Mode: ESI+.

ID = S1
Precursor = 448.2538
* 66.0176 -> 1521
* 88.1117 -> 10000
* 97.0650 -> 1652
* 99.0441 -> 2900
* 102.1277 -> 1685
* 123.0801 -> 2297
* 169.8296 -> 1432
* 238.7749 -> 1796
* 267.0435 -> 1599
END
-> Small ions: 123.0801 C8H11O+, 102.1277 C6H16N+, 99.0441 C5H7O2+, 97.0650 C6H9O+, 88.1117 C5H14N+. The spectrum may be mixed. RT = 1745 s Collision energy 30.

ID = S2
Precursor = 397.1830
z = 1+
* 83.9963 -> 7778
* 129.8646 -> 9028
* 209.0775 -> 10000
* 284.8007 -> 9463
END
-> Best ion formula, uncertain: C18H30NaO8+. Much of the strong signal is not assigned to this ion. The spectrum may be mixed. RT = 1746 s Collision energy 30.

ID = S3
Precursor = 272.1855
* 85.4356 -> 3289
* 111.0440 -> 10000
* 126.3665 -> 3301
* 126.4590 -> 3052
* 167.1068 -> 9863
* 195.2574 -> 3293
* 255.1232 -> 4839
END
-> Best ion formula, uncertain: C14H26NO4+. A better scan would help confirm this. (p = 0.88) The spectrum may be mixed. RT = 1746 s Collision energy 30.
Peaks: 111.0440: C6H7O2+; 167.1068: C10H15O2+

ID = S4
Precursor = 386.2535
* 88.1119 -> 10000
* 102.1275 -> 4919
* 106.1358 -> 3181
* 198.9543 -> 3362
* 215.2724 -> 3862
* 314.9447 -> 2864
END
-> Best ion formula, uncertain: C20H36NO6+. (p = 0.66) The spectrum may be mixed. RT = 1747 s Collision energy 30.
Peaks: 88.1119: C5H14N+; 102.1275: C6H16N+

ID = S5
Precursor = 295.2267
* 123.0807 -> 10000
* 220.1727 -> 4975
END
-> Composition C18H31O3+; not identified further. A better scan would help confirm this. (p = 0.94) The spectrum may be mixed. RT = 1747 s Collision energy 30.
Candidates for C18H30O3 [M+H]+, with the chance of each: CCCCC(C)CC1(CC)C=C(CC)C(=CC(=O)OC)O1, p=15%; Plakortone E, CCC=CC(CC)CC1(CC)CC2(CC)OC(=O)CC2O1, p=7%; none of these, p=78%
Peaks: 123.0807: C8H11O+

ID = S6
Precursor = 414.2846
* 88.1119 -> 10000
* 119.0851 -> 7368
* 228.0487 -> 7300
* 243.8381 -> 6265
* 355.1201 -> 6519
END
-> Best ion formula, uncertain: C22H40NO6+. Much of the strong signal is not assigned to this ion. The spectrum may be mixed. RT = 1751 s Collision energy 30.

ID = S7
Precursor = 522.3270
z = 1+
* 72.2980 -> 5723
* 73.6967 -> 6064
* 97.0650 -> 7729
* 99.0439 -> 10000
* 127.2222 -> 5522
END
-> Best ion formula, uncertain: C25H48NO10+. (p = 0.66). RT = 1752 s Collision energy 30.
Peaks: 97.0650: C6H9O+; 99.0439: C5H7O2+

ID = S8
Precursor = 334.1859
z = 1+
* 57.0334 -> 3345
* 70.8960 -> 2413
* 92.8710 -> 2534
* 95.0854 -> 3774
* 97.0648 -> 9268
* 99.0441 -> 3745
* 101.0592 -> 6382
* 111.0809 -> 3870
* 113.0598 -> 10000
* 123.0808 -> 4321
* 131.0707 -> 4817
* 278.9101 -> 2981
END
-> Ion C15H28NO7+, likely [M+NH4]+ of C15H24O7; structure open. (p = 0.76). RT = 1754 s Collision energy 30.
Peaks: 57.0334: C3H5O+; 95.0854: C7H11+; 97.0648: C6H9O+; 99.0441: C5H7O2+; 101.0592: C5H9O2+; 111.0809: C7H11O+; 113.0598: C6H9O2+; 123.0808: C8H11O+; 131.0707: C6H11O3+

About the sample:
Source: Caenorhabditis elegans
Acquired on: Thermo Orbitrap ID-X Tribrid
Study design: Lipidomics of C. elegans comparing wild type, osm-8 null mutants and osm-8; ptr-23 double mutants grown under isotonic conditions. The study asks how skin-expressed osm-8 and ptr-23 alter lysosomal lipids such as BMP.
Sample: method: positive mode lipidomics, C18; material: whole worms (day 1 adults); time: day 1 adult; genotype: wild type; medium: NGM plates with OP50, 51 mM NaCl
Data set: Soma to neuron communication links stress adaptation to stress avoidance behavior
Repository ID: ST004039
